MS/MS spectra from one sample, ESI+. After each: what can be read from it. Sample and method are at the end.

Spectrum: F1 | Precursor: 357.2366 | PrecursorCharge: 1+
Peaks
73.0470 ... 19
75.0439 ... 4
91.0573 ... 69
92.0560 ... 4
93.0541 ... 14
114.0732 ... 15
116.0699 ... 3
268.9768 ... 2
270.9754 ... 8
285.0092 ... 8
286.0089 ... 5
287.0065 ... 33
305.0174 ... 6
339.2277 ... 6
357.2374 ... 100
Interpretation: By mass alone: 93.0541 C3H9O3+, 75.0439 C3H7O2+. No confident formula. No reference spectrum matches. tR 623 s.

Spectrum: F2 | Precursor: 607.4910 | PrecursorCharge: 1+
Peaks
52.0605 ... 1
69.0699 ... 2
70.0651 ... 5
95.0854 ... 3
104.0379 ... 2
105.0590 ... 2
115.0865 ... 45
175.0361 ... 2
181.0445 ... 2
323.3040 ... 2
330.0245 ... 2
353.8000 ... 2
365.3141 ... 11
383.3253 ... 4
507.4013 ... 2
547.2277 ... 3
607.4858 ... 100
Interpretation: By mass alone: 115.0865 C5H11N2O+, 95.0854 C7H11+, 70.0651 C4H8N+, 69.0699 C5H9+. No confident formula. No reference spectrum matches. tR 626 s.

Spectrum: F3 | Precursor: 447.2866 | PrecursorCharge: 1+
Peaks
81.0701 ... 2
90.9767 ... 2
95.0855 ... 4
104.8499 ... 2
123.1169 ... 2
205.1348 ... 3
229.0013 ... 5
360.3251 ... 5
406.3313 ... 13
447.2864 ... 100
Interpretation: By mass alone: 123.1169 C9H15+, 95.0855 C7H11+, 81.0701 C6H9+. No confident formula. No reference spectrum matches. tR 628 s.

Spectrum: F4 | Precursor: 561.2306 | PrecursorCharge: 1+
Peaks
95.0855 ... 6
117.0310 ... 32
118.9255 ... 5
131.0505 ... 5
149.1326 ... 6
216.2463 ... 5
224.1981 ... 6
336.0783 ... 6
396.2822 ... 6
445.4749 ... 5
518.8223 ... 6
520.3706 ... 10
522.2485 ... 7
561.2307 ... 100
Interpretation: By mass alone: 149.1326 C11H17+, 95.0855 C7H11+. No confident formula. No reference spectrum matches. tR 629 s.

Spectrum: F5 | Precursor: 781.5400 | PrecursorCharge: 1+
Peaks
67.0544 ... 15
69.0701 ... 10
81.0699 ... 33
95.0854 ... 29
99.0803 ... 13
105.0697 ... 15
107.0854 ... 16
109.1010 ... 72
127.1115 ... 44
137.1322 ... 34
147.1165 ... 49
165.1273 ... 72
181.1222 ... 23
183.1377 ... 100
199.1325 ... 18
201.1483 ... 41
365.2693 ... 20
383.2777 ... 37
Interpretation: By mass alone: 165.1273 C11H17O+, 147.1165 C11H15+, 137.1322 C10H17+, 127.1115 C8H15O+, 109.1010 C8H13+, 107.0854 C8H11+, 105.0697 C8H9+, 99.0803 C6H11O+, 95.0854 C7H11+, 81.0699 C6H9+, 69.0701 C5H9+, 67.0544 C5H7+. No confident formula. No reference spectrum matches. tR 633 s.

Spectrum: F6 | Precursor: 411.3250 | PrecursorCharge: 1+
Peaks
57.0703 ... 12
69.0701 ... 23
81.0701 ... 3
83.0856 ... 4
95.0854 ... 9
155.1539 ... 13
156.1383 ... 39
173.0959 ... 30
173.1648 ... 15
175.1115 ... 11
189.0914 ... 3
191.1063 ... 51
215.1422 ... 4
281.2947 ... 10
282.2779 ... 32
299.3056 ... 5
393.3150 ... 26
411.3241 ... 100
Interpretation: [M+H]+ of C28H42O2; a weak lead is CC(C)C(C)C=CC(C)C1CCC2C3=C(CCC21C)C1(C)CCC(O)CC1=CC3=O or something close to it. This scan alone may not settle the call. Estimated probability 0.50. tR 633 s.
Annotated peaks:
- 57.0703 C4H9+
- 69.0701 C5H9+
- 81.0701 C6H9+
- 83.0856 C6H11+
- 95.0854 C7H11+
- 173.0959 C12H13O+
- 175.1115 C12H15O+
- 189.0914 C12H13O2+
- 191.1063 C12H15O2+
- 215.1422 C15H19O+
- 393.3150 C28H41O+ (loss of H2O)
- 411.3241 C28H43O2+ precursor
Chance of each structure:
- CC(C)C(C)C=CC(C)C1CCC2C3=C(CCC21C)C1(C)CCC(O)CC1=CC3=O as [M+H]+ 35%
- Ergosterol peroxide, CC(C)C(C)C=CC(C)C1CCC2C1(C)CCC1C23C=CC2(CC(O)CCC12C)OO3 as [M+H-H2O]+ 3%
- none of these 62%

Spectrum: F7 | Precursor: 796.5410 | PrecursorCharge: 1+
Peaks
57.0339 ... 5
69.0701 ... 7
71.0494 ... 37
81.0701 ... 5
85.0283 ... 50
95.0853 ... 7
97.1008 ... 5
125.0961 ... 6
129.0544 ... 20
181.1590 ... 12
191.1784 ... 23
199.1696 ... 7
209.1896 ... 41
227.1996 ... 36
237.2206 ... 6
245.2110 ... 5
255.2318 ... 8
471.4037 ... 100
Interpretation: By mass alone: 129.0544 C6H9O3+, 125.0961 C8H13O+, 95.0853 C7H11+, 85.0283 C4H5O2+, 71.0494 C4H7O+, 69.0701 C5H9+. No confident formula. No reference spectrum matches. tR 636 s.

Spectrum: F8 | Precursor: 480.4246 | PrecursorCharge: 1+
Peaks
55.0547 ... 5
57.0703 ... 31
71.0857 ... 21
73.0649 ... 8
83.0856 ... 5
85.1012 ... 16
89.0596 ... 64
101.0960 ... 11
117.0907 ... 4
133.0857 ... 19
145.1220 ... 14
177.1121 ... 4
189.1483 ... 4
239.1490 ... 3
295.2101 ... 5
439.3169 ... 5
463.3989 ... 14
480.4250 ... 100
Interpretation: [M+NH4]+ of C26H54O6; a weak lead is CCCCCCCCCCCCOCCOCCOCCOCCOCCOCCCC or something close to it. Likely class: Organooxygen compounds. Estimated probability 0.69. tR 640 s.
Annotated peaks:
- 55.0547 C4H7+
- 57.0703 C4H9+
- 71.0857 C5H11+
- 73.0649 C4H9O+
- 83.0856 C6H11+
- 85.1012 C6H13+
- 101.0960 C6H13O+
- 117.0907 C6H13O2+
- 145.1220 C8H17O2+
- 189.1483 C10H21O3+
- 239.1490 C10H23O6+
- 295.2101 C14H31O6+
- 463.3989 C26H55O6+ (loss of NH3)
- 480.4250 C26H58NO6+ precursor
Chance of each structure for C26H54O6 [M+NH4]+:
- CCCCCCCCCCCCOCCOCCOCCOCCOCCOCCCC 69%
- none of these 31%

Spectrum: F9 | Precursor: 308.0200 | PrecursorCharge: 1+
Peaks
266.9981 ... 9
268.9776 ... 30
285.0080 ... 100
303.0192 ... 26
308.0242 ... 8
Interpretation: Reads as siloxane background ion. Estimated probability 0.95. tR 666 s.

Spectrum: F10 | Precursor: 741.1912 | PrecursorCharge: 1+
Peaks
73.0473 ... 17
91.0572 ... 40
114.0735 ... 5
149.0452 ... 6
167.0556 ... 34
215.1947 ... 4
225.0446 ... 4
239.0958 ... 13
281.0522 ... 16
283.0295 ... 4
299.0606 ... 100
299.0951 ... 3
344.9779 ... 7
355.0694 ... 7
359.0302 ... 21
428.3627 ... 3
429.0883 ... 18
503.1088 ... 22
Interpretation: By mass alone: 167.0556 C6H7N4O2+, 149.0452 C6H5N4O+. No confident formula. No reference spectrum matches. tR 667 s.

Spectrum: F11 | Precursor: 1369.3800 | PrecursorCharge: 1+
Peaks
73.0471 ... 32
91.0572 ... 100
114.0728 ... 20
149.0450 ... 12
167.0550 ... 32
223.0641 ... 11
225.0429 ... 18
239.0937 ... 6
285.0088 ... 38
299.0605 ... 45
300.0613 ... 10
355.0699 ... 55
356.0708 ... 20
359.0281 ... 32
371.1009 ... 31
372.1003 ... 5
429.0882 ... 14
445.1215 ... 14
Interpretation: Reads as siloxane background ion. Estimated probability 0.95. tR 716 s.

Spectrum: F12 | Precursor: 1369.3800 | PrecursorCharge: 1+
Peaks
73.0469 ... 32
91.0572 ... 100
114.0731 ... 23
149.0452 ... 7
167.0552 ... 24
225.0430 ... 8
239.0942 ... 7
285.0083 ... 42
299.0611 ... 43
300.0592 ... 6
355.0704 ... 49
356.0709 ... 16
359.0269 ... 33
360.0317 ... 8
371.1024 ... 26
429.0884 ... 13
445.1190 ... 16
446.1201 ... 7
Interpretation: Reads as siloxane background ion. Estimated probability 0.95. tR 753 s.

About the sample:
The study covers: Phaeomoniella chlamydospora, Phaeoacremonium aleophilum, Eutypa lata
Acquired on: Q Exactive
Sample: material: fungal culture extract
Project: Fungal Siderophores
Accession: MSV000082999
